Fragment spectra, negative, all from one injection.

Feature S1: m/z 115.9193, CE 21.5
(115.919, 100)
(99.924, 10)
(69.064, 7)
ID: Reads as inorganic or metal-containing ion. This scan alone may not settle the call. (p = 0.78). It comes off at 7.7 min.

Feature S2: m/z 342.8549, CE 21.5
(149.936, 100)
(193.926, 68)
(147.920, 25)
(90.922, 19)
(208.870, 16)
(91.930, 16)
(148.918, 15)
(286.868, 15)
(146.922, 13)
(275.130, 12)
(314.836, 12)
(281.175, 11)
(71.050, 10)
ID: Reads as inorganic or metal-containing ion. (p = 0.80). It comes off at 7.7 min.

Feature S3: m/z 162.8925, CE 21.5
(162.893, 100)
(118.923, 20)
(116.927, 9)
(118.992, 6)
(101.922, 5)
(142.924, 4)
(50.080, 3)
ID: Reads as inorganic or metal-containing ion. This scan alone may not settle the call. (p = 0.78). It comes off at 7.7 min.

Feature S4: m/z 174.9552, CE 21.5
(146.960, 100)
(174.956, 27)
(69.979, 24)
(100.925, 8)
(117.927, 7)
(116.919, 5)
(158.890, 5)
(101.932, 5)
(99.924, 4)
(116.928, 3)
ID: Reads as inorganic or metal-containing ion. (p = 0.80). It comes off at 7.7 min.

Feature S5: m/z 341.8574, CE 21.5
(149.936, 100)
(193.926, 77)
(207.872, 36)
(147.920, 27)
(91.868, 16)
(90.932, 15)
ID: Reads as inorganic or metal-containing ion. (p = 0.80). It comes off at 7.7 min.

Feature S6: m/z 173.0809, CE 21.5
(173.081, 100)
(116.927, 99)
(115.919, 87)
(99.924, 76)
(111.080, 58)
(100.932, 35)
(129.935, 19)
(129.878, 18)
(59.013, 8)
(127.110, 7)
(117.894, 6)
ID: Reads as inorganic or metal-containing ion. (p = 0.80). It comes off at 7.7 min.

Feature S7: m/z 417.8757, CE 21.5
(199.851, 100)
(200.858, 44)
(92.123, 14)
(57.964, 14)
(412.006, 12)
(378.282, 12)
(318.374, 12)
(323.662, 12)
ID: Reads as inorganic or metal-containing ion. (p = 0.65). It comes off at 7.7 min.

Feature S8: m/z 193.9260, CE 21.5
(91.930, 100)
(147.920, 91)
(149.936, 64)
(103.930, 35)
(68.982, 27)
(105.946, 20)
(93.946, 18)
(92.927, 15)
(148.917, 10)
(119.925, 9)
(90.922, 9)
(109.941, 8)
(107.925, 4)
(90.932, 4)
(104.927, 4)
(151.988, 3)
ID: Reads as inorganic or metal-containing ion. (p = 0.80). It comes off at 7.8 min.

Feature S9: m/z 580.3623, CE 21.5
(493.330, 100) [C25H50O7P- (C3H5NO2 lost)]
(152.995, 33)
(580.361, 28) [precursor]
(442.662, 2)
ID: Likely the lipid PS O-22:0 (C28H56NO9P, [M-H]-). (p = 0.71). It comes off at 7.8 min.

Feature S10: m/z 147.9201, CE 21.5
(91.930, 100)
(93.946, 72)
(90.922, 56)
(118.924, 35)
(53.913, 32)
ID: Reads as inorganic or metal-containing ion. (p = 0.80). It comes off at 7.8 min.

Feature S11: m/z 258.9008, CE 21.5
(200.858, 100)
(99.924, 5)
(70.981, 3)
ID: Reads as inorganic or metal-containing ion. This scan alone may not settle the call. (p = 0.78). It comes off at 7.8 min.

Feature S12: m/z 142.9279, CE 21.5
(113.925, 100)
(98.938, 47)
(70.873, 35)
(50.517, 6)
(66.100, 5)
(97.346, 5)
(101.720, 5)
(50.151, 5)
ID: Reads as inorganic or metal-containing ion. This scan alone may not settle the call. (p = 0.78). It comes off at 7.8 min.

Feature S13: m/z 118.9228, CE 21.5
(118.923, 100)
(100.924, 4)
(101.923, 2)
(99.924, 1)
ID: Reads as inorganic or metal-containing ion. (p = 0.80). It comes off at 7.8 min.

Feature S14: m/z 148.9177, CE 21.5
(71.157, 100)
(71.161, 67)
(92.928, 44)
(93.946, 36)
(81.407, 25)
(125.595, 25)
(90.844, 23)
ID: Reads as inorganic or metal-containing ion. This scan alone may not settle the call. (p = 0.78). It comes off at 7.8 min.

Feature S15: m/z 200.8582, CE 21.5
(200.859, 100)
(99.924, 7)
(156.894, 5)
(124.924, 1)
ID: Reads as inorganic or metal-containing ion. This scan alone may not settle the call. (p = 0.78). It comes off at 7.8 min.

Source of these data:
Organism: Solanum lycopersicum
Acquired on: Thermo Q Exactive Plus Orbitrap
Treatment: hypoxia (48 h waterlogging)
Material: roots
Strain: Moneymaker
Method: C30 reversed phase, negative mode
Extract: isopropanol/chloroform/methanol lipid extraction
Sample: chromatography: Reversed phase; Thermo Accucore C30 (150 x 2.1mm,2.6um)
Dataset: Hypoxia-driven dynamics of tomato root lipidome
